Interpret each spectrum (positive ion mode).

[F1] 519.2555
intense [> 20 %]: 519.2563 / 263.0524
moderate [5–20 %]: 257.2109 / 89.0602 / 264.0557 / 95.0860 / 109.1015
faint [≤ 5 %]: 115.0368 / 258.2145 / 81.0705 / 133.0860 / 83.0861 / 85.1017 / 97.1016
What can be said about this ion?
Ion C26H40NaO9+, likely [M+Na]+ of C26H40O9; structure open. tR 319 s.
Fragment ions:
81.0705 = C6H9+
83.0861 = C6H11+
85.1017 = C6H13+
89.0602 = C4H9O2+
95.0860 = C7H11+
97.1016 = C7H13+
109.1015 = C8H13+
115.0368 = C3H8NaO3+
133.0860 = C6H13O3+
257.2109 = C15H29O3+
263.0524 = C11H12NaO6+
519.2563 = C26H40NaO9+ precursor

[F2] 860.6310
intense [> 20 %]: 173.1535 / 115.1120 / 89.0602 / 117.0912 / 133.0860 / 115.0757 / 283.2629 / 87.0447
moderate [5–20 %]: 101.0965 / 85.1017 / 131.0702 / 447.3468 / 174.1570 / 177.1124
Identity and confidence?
Best ion formula, uncertain: C43H90NO15+. This ion alone may not settle the call. tR 347 s.
Fragment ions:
85.1017 = C6H13+
87.0447 = C4H7O2+
89.0602 = C4H9O2+
101.0965 = C6H13O+
115.0757 = C6H11O2+
115.1120 = C7H15O+
117.0912 = C6H13O2+
131.0702 = C6H11O3+
133.0860 = C6H13O3+
173.1535 = C10H21O2+
177.1124 = C8H17O4+
283.2629 = C18H35O2+
447.3468 = C28H47O4+

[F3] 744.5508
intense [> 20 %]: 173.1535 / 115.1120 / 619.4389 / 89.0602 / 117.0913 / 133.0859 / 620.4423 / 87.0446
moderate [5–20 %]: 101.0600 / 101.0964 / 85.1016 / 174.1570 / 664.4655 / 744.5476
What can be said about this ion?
Low-mass fragments fit 173.1535 C10H21O2+, 133.0859 C6H13O3+, 117.0913 C6H13O2+, 115.1120 C7H15O+, 101.0964 C6H13O+, 101.0600 C5H9O2+, 89.0602 C4H9O2+, 87.0446 C4H7O2+, 85.1016 C6H13+. Often a marker: 133.0859 (polyethylene glycol unit), 89.0602 (polyethylene glycol unit); isomers are possible. No confident formula. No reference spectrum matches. tR 346 s.

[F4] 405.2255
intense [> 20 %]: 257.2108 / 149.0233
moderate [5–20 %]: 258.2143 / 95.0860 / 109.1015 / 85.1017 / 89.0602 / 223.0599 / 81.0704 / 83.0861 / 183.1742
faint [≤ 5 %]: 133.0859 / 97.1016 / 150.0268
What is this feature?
Low-mass fragments fit 149.0233 C8H5O3+, 109.1015 C8H13+, 95.0860 C7H11+, 89.0602 C4H9O2+, 85.1017 C6H13+, 83.0861 C6H11+, 81.0704 C6H9+. Often a marker: 149.0233 (phthalate); isomers are possible. No confident formula. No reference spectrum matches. tR 329 s.

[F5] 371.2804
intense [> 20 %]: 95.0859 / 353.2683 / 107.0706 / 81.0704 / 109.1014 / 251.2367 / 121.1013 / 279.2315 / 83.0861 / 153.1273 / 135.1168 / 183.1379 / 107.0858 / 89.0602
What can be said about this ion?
Ion C21H39O5+, likely [M+H]+ of C21H38O5; structure open. tR 319 s.
Fragment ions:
81.0704 = C6H9+
83.0861 = C6H11+
95.0859 = C7H11+
107.0706 = C4H11O3+
107.0858 = C8H11+
109.1014 = C8H13+
121.1013 = C9H13+
135.1168 = C10H15+
153.1273 = C10H17O+
183.1379 = C11H19O2+
251.2367 = C17H31O+
279.2315 = C18H31O2+
353.2683 = C21H37O4+

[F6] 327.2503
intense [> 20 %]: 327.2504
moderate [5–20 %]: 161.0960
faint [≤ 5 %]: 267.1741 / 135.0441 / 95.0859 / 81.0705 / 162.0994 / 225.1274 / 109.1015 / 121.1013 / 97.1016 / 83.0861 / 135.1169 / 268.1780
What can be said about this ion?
Ion formula C17H36NaO4+; adduct and structure open. This ion alone may not settle the call. tR 325 s.

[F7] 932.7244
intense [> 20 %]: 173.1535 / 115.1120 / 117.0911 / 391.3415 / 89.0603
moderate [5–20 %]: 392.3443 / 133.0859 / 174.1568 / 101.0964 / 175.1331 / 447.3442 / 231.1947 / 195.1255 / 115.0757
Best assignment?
Low-mass fragments fit 173.1535 C10H21O2+, 133.0859 C6H13O3+, 117.0911 C6H13O2+, 115.1120 C7H15O+, 115.0757 C6H11O2+, 101.0964 C6H13O+, 89.0603 C4H9O2+. Often a marker: 133.0859 (polyethylene glycol unit), 89.0603 (polyethylene glycol unit); isomers are possible. No confident formula. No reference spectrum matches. tR 356 s.

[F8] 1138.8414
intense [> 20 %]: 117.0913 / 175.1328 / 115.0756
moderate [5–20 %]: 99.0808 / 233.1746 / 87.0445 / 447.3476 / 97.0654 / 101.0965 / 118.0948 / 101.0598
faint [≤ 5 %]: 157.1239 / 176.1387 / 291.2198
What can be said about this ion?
[M+NH4]+ of C57H116O20; best candidate, uncertain: CC(O)COC(C)COC(C)COC(C)COC(C)COC(C)COC(C)COC(C)COC(C)COC(C)COC(C)COC(C)COC(C)COC(C)COC(C)COC(C)COC(C)COC(C)COC(C)CO. tR 344 s.
Ranked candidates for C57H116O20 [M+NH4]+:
CC(O)COC(C)COC(C)COC(C)COC(C)COC(C)COC(C)COC(C)COC(C)COC(C)COC(C)COC(C)COC(C)COC(C)COC(C)COC(C)COC(C)COC(C)COC(C)CO: 62%
other: 38%
Fragment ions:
87.0445 = C4H7O2+
97.0654 = C6H9O+
99.0808 = C6H11O+
101.0598 = C5H9O2+
101.0965 = C6H13O+
115.0756 = C6H11O2+
117.0913 = C6H13O2+
175.1328 = C9H19O3+
233.1746 = C12H25O4+
447.3476 = C28H47O4+

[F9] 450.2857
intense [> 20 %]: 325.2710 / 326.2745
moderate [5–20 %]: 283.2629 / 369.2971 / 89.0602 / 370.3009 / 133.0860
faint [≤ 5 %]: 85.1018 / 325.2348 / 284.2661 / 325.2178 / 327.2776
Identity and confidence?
Low-mass fragments fit 133.0860 C6H13O3+, 89.0602 C4H9O2+. No confident formula. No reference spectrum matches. tR 352 s.

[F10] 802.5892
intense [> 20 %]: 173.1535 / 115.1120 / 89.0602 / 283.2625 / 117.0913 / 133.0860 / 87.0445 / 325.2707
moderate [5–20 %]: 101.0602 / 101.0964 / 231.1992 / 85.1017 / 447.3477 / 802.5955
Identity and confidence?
Best ion formula, uncertain: C40H84NO14+. This ion alone may not settle the call. tR 350 s.
Fragment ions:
85.1017 = C6H13+
87.0445 = C4H7O2+
89.0602 = C4H9O2+
101.0602 = C5H9O2+
101.0964 = C6H13O+
115.1120 = C7H15O+
117.0913 = C6H13O2+
133.0860 = C6H13O3+
173.1535 = C10H21O2+
231.1992 = C16H25N+•
802.5955 = C40H84NO14+ precursor

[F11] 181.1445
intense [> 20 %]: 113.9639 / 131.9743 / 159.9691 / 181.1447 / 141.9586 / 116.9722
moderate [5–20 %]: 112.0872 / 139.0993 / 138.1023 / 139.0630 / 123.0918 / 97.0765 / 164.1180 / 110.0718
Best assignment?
Best ion formula, uncertain: C9H17N4+. The call may need more than this one scan. Much of the strong signal is not assigned to this ion. tR 459 s.

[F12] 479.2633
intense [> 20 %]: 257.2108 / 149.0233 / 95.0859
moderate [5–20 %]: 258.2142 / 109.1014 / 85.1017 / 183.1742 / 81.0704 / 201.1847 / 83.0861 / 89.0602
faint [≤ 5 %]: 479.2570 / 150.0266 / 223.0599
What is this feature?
Low-mass fragments fit 149.0233 C8H5O3+, 109.1014 C8H13+, 95.0859 C7H11+, 89.0602 C4H9O2+, 85.1017 C6H13+, 83.0861 C6H11+, 81.0704 C6H9+. Often a marker: 149.0233 (phthalate); isomers are possible. No confident formula. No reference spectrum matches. tR 318 s.

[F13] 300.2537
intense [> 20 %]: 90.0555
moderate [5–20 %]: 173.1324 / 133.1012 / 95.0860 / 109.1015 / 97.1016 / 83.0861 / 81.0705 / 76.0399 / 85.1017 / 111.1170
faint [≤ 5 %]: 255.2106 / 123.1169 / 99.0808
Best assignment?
Ion C17H34NO3+, likely [M+H]+ of C17H33NO3; structure open. Class: Carboxylic acids and derivatives. tR 329 s.
Ranked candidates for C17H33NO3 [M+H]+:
Ala-C14:0, CCCCCCCCCCCCCC(=O)NC(C)C(=O)O: 29%
other: 71%
Fragment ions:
76.0399 = C2H6NO2+
81.0705 = C6H9+
83.0861 = C6H11+
85.1017 = C6H13+
90.0555 = C3H8NO2+
95.0860 = C7H11+
97.1016 = C7H13+
99.0808 = C6H11O+
109.1015 = C8H13+
111.1170 = C8H15+
123.1169 = C9H15+
133.1012 = C10H13+

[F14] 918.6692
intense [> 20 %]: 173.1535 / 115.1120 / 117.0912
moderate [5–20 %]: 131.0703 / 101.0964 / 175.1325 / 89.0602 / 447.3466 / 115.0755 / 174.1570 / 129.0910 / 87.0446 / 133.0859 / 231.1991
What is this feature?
Low-mass fragments fit 173.1535 C10H21O2+, 133.0859 C6H13O3+, 131.0703 C6H11O3+, 129.0910 C7H13O2+, 117.0912 C6H13O2+, 115.1120 C7H15O+, 115.0755 C6H11O2+, 101.0964 C6H13O+, 89.0602 C4H9O2+, 87.0446 C4H7O2+. No confident formula. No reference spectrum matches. tR 349 s.

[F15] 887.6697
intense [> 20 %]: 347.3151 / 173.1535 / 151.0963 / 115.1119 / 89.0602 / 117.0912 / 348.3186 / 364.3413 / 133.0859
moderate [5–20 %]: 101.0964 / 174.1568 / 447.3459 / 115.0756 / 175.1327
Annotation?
Best ion formula, uncertain: C46H95O15+. tR 356 s.
Ranked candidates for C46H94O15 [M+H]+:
CCCCOCC(C)OCC(C)OCC(C)OCC(C)OCC(C)OCC(C)OCC(C)OCC(C)OCC(C)OCC(C)OCC(C)OCC(C)OCC(C)OCC(C)O: 18%
CCCCOC(C)COC(C)COC(C)COC(C)COC(C)COC(C)COC(C)COC(C)COC(C)COC(C)COC(C)COC(C)COC(C)COC(C)CO: 12%
other: 70%
Fragment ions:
89.0602 = C4H9O2+
101.0964 = C6H13O+
115.0756 = C6H11O2+
115.1119 = C7H15O+
117.0912 = C6H13O2+
133.0859 = C6H13O3+
151.0963 = C6H15O4+
173.1535 = C10H21O2+
175.1327 = C9H19O3+

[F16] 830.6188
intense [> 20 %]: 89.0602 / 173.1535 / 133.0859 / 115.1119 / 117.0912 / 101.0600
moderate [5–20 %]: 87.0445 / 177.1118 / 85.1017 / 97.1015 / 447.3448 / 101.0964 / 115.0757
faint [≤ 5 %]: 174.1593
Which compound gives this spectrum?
Low-mass fragments fit 133.0859 C6H13O3+, 117.0912 C6H13O2+, 115.1119 C7H15O+, 115.0757 C6H11O2+, 101.0964 C6H13O+, 101.0600 C5H9O2+, 97.1015 C7H13+, 89.0602 C4H9O2+, 87.0445 C4H7O2+, 85.1017 C6H13+. Often a marker: 133.0859 (polyethylene glycol unit), 89.0602 (polyethylene glycol unit); isomers are possible. No confident formula. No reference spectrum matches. tR 357 s.

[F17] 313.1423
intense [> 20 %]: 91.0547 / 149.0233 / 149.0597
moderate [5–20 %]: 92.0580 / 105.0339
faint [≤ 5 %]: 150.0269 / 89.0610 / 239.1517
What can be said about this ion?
Tentatively Benzyl butyl phthalate, CCCCOC(=O)c1ccccc1C(=O)OCc1ccccc1 or a related isomer (C19H20O4, [M+H]+). Class: Benzene and substituted derivatives. tR 404 s.
Ranked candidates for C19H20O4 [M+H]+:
Benzyl butyl phthalate, CCCCOC(=O)c1ccccc1C(=O)OCc1ccccc1: 66%
other: 34%
Fragment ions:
91.0547 = C7H7+
105.0339 = C7H5O+
149.0233 = C8H5O3+
149.0597 = C9H9O2+

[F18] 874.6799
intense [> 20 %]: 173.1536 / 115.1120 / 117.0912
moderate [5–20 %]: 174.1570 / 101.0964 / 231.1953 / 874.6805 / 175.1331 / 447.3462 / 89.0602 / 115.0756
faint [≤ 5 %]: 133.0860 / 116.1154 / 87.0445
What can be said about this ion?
Low-mass fragments fit 173.1536 C10H21O2+, 117.0912 C6H13O2+, 115.1120 C7H15O+, 115.0756 C6H11O2+, 101.0964 C6H13O+, 89.0602 C4H9O2+. No confident formula. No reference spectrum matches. tR 351 s.

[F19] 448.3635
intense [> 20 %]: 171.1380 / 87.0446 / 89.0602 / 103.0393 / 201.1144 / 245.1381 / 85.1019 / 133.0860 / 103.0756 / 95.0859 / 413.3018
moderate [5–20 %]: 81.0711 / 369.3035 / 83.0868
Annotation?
Best ion formula, uncertain: C24H50NO6+. tR 344 s.
Ranked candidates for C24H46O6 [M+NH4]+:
Sorbitan stearate, CCCCCCCCCCCCCCCCCC(=O)OCC(O)C1OCC(O)C1O: 22%
other: 78%
Fragment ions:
85.1019 = C6H13+
87.0446 = C4H7O2+
95.0859 = C7H11+
103.0393 = C4H7O3+
103.0756 = C5H11O2+
171.1380 = C10H19O2+
245.1381 = C12H21O5+

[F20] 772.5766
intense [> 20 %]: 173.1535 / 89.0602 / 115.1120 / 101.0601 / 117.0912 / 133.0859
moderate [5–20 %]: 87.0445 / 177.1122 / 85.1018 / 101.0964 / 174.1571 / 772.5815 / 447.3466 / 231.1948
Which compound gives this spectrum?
Low-mass fragments fit 173.1535 C10H21O2+, 133.0859 C6H13O3+, 117.0912 C6H13O2+, 115.1120 C7H15O+, 101.0964 C6H13O+, 101.0601 C5H9O2+, 89.0602 C4H9O2+, 87.0445 C4H7O2+, 85.1018 C6H13+. Often a marker: 133.0859 (polyethylene glycol unit), 89.0602 (polyethylene glycol unit); isomers are possible. No confident formula. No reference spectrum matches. tR 351 s.

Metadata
Source given for the study: environmental samples
Mass spectrometer: Q-Exactive
Preparation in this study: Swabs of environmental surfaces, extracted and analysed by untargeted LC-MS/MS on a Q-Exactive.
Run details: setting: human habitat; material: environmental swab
Data set: MS Human Habitat Group 2
Accession: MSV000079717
